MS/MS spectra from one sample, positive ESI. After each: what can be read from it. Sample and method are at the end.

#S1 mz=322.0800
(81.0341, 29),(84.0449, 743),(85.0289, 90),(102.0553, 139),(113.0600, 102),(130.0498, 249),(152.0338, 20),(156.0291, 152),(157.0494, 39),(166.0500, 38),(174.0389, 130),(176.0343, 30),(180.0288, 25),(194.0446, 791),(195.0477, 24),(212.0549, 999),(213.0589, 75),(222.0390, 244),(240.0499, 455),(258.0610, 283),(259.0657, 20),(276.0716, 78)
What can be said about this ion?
Low-mass fragments fit 130.0498 C5H8NO3+, 113.0600 C6H9O2+, 102.0553 C4H8NO2+, 85.0289 C4H5O2+, 84.0449 C4H6NO+. Commonly read as 84.0449 (glutamate or glutamine fragment), though other structures fit. Tentative formulas, best first: C10H17N3O7P+ (score 0.09, explains 95%). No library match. Retention time: 205 s.

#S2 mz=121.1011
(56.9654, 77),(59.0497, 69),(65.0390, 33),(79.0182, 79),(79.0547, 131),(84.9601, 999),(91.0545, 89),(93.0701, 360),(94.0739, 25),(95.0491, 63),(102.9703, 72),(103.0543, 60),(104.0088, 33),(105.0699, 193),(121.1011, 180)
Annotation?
Composition C9H13+; not identified further. Possibly formed in the source. Retention time: 206 s.

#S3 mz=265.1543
(55.0549, 42) C4H7+,(72.0814, 999) C4H10N+ (loss of C10H11NO3),(81.1175, 21),(85.0287, 41) C4H5O2+ (loss of C10H16N2O),(95.0496, 37),(116.0705, 43) C5H10NO2+ (loss of C9H11NO),(120.0809, 200) C8H10N+ (loss of C6H11NO3),(134.1358, 21),(153.0175, 24),(165.0542, 83) C9H9O3+ (loss of C5H12N2),(165.0902, 23),(166.0855, 161) C9H12NO2+ (loss of C5H9NO),(177.0912, 43) C11H13O2+ (loss of C3H8N2O),(193.0492, 31),(193.0866, 32),(211.0591, 38),(213.0761, 52),(229.0690, 41),(257.1950, 28)
Annotation?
[M+H]+ of C14H20N2O3; probably Valylphenylalanine, CC(C)C(N)C(=O)NC(Cc1ccccc1)C(=O)O or a near isomer. Likely class: Carboxylic acids and derivatives. Retention time: 208 s.
Ranked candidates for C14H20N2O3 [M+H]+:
Valylphenylalanine, CC(C)C(N)C(=O)NC(Cc1ccccc1)C(=O)O: 74%
none of these: 26%

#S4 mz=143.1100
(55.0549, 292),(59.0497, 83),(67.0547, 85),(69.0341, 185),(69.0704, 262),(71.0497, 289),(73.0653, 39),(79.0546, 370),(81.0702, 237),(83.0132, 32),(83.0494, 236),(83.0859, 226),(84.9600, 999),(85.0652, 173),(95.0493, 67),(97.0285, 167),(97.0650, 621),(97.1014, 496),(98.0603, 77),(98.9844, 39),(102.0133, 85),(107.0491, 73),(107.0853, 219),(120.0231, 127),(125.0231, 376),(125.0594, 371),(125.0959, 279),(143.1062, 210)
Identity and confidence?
Formula: undetermined. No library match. Retention time: 208 s.

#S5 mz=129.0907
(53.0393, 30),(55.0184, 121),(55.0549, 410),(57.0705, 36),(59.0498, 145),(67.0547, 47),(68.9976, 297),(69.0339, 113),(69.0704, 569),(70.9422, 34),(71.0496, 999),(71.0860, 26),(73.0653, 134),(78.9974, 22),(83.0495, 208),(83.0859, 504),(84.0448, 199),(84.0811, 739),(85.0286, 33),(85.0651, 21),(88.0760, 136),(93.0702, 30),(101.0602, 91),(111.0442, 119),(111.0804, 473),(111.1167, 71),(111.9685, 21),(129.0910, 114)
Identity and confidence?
Neutral losses: H2O to 111.0804, CH2O2 to 83.0859, C2H6O to 83.0495, C2H4O2 to 69.0704. Low-mass fragments fit 101.0602 C5H9O2+, 88.0760 C4H10NO+, 84.0811 C5H10N+, 84.0448 C4H6NO+, 83.0859 C6H11+, 83.0495 C5H7O+, 73.0653 C4H9O+, 71.0496 C4H7O+, 69.0704 C5H9+, 69.0339 C4H5O+, 59.0498 C3H7O+, 55.0549 C4H7+, 55.0184 C3H3O+. Commonly read as 84.0811 (lysine or pipecolate immonium), 84.0448 (glutamate or glutamine fragment), though other structures fit. Formula: undetermined. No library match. Retention time: 209 s.

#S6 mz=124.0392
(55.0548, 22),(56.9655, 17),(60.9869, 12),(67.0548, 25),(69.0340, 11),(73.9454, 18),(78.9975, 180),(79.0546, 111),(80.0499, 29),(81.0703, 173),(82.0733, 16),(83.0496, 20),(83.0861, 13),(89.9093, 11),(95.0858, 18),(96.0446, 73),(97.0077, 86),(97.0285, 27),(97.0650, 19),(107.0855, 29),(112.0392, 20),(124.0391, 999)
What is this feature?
Ion formula probably C6H6NO2+. The call may need more than this one scan. Retention time: 210 s.

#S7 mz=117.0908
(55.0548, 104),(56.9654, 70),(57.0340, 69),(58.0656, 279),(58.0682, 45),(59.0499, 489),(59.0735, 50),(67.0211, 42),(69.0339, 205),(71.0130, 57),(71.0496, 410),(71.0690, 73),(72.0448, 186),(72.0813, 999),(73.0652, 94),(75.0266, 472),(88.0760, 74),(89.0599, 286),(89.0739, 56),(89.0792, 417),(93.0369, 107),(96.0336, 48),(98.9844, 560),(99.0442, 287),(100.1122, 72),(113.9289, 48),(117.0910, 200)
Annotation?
Ion formula probably C6H13O2+. Some main peaks are unassigned, so the spectrum may be mixed. Retention time: 211 s.

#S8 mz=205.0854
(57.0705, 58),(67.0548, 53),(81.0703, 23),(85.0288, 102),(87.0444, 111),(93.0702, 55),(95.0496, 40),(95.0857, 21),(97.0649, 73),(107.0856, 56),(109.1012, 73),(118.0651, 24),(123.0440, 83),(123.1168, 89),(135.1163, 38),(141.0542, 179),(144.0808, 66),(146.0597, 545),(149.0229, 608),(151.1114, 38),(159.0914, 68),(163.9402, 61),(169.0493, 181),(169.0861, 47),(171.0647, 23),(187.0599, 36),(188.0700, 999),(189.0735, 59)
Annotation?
Ion formula probably C12H13O3+. This scan alone may not settle the call. Some main peaks are unassigned, so the spectrum may be mixed. Retention time: 212 s.

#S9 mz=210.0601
(59.0497, 175) C3H7O+ (loss of C3H5NO6),(68.9976, 40),(81.0339, 40),(81.0704, 42),(85.0286, 126) C4H5O2+ (loss of C2H7NO5),(87.0443, 37),(91.0546, 25),(93.0703, 44),(99.0445, 28),(105.0335, 113),(107.0488, 30),(107.0854, 63),(109.0648, 47),(109.1015, 28),(111.0077, 244) C5H3O3+ (loss of CH9NO4),(117.0698, 28),(119.0857, 32),(127.0384, 32),(129.0180, 999) C5H5O4+ (loss of CH7NO3),(135.0809, 34),(135.1172, 39),(137.0596, 30),(139.0023, 397),(147.0285, 156) C5H7O5+ (loss of CH5NO2),(149.0594, 192),(157.0129, 245) C6H5O5+ (loss of 2 H2O + NH3),(165.0547, 61),(175.0233, 50) C6H7O6+ (loss of H2O + NH3)
Which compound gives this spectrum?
[M+NH4]+ of C6H8O7, probably Citric acid, O=C(O)CC(O)(CC(=O)O)C(=O)O. Likely class: Carboxylic acids and derivatives. Retention time: 212 s.
Ranked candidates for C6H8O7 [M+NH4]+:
Citric acid, O=C(O)CC(O)(CC(=O)O)C(=O)O: 83%
none of these: 17%

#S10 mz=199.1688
(55.0547, 58) C4H7+ (loss of C8H16O2),(67.0547, 58) C5H7+ (loss of C7H16O2),(69.0341, 56) C4H5O+ (loss of C8H18O),(69.0705, 999) C5H9+ (loss of C7H14O2),(74.0970, 191),(79.0547, 73) C6H7+ (loss of C6H16O2),(81.0702, 73) C6H9+ (loss of C6H14O2),(83.0856, 85) C6H11+ (loss of C6H12O2),(93.0701, 93) C7H9+ (loss of C5H14O2),(95.0495, 69) C6H7O+ (loss of C6H16O),(95.0857, 49) C7H11+ (loss of C5H12O2),(97.0650, 26),(100.0760, 25),(107.0494, 71),(107.0857, 109) C8H11+ (loss of C4H12O2),(111.0443, 49),(111.0805, 54) C7H11O+ (loss of C5H12O),(111.1169, 487) C8H15+ (loss of C4H8O2),(121.1009, 27),(125.0597, 56),(135.0442, 69),(135.0801, 120),(139.0751, 50),(153.0545, 72),(153.0907, 71),(154.0862, 66),(163.0754, 82),(181.0853, 108)
Identity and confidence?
Ion C12H23O2+, likely [M+H]+ of C12H22O2; structure open. Retention time: 213 s.

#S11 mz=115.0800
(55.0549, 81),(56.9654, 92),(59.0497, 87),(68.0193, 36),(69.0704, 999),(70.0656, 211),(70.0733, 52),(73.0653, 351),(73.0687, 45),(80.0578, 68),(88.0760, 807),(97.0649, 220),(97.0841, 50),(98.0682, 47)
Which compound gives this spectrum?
Formula: undetermined. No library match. Retention time: 213 s.

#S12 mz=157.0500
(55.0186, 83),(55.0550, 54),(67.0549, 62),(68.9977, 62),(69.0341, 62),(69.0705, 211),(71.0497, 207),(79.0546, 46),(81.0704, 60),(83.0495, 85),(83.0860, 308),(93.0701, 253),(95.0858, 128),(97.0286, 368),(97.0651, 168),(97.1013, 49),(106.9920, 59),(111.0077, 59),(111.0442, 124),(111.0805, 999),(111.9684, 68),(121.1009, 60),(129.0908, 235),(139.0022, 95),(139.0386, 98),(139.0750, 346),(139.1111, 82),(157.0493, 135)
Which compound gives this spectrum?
Composition C7H9O4+; not identified further. Some main peaks are unassigned, so the spectrum may be mixed. Retention time: 213 s.

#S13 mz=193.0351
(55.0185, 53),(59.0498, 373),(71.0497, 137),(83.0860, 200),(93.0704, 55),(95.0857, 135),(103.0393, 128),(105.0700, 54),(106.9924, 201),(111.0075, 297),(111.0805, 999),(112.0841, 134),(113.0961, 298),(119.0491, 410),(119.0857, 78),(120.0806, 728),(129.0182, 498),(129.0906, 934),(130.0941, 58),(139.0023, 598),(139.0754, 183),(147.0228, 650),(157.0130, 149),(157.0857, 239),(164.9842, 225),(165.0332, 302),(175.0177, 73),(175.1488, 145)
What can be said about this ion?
Low-mass fragments fit 103.0393 C4H7O3+, 59.0498 C3H7O+, 55.0185 C3H3O+. Formula: undetermined. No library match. Retention time: 214 s.

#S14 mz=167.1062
(67.0547, 124) C5H7+ (loss of C5H8O2),(73.0653, 172) C4H9O+ (loss of C6H6O),(79.0548, 197) C6H7+ (loss of C4H8O2),(81.0703, 122) C6H9+ (loss of C4H6O2),(84.9601, 999),(89.0600, 176),(91.0547, 105) C7H7+ (loss of C3H8O2),(93.0703, 449) C7H9+ (loss of C3H6O2),(95.0495, 96) C6H7O+ (loss of C4H8O),(95.0859, 130) C7H11+ (loss of C3H4O2),(105.0337, 147) C7H5O+ (loss of C3H10O),(105.0701, 99) C8H9+ (loss of C2H6O2),(107.0857, 711) C8H11+ (loss of C2H4O2),(109.0650, 309) C7H9O+ (loss of C3H6O),(111.0207, 212),(121.0646, 211) C8H9O+ (loss of C2H6O),(121.1011, 759) C9H13+ (loss of CH2O2),(123.0803, 164) C8H11O+ (loss of C2H4O),(125.0960, 259) C8H13O+ (loss of C2H2O),(131.0856, 99) C10H11+ (loss of 2 H2O),(139.0752, 165) C8H11O2+ (loss of C2H4),(139.1119, 124) C9H15O+ (loss of CO),(149.0233, 878),(149.0446, 250),(149.0596, 119),(149.0959, 388) C10H13O+ (loss of H2O),(149.1324, 148),(167.1064, 607) C10H15O2+ (precursor)
Annotation?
Ion C10H15O2+, likely [M+H]+ of C10H14O2; structure open. Retention time: 214 s.
Ranked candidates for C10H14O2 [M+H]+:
C=C(C)C1CC(=O)C2(C)OC2C1: 35%
Nepetalactone, CC1=COC(=O)C2C(C)CCC12: 11%
Wine lactone, CC1=CC2OC(=O)C(C)C2CC1: 7%
none of these: 47%

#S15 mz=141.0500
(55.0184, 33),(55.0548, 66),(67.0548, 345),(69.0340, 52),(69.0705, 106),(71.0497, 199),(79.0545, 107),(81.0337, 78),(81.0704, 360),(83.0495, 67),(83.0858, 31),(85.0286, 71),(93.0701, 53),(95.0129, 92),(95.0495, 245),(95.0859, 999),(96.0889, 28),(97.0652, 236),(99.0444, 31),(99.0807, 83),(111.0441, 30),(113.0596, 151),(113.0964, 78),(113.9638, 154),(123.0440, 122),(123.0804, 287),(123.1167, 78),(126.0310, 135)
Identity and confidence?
Low-mass fragments fit 81.0704 C6H9+, 79.0545 C6H7+, 67.0548 C5H7+, 55.0548 C4H7+. Formula: undetermined. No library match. Retention time: 214 s.

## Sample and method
Listed for the study as a whole: Bacteria, Fungi
Mass spectrometer: Q Exactive Plus
Setting: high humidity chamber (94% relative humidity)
Material: building material coupon swab
Project: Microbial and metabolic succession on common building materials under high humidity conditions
